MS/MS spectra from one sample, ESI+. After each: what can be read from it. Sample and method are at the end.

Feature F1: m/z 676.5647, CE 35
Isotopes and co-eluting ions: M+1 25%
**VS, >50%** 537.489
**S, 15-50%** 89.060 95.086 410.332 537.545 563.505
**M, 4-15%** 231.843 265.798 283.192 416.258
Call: By mass alone: 95.086 C7H11+, 89.060 C4H9O2+. Often a marker: 89.060 (polyethylene glycol unit); isomers are possible. Formula: undetermined. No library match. RT 7.2 min.

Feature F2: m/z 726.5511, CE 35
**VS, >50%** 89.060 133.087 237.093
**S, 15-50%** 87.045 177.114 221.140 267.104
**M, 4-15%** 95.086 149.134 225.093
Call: By mass alone: 95.086 C7H11+. Formula: undetermined. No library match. The spectrum may be mixed. RT 7.2 min.

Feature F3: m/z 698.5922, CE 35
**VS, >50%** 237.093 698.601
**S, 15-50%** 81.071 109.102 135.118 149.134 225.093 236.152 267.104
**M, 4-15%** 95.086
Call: By mass alone: 95.086 C7H11+, 81.071 C6H9+. Formula: undetermined. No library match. RT 7.2 min.

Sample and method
Organism: Homo sapiens
Instrument: Obitrap ID-X Tribrid
Time: 219 days post-mortem
Decomposition stage: Skeletonised
Clinical group: deceased body donor
Method: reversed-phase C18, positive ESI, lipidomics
Material: tibial bone
Data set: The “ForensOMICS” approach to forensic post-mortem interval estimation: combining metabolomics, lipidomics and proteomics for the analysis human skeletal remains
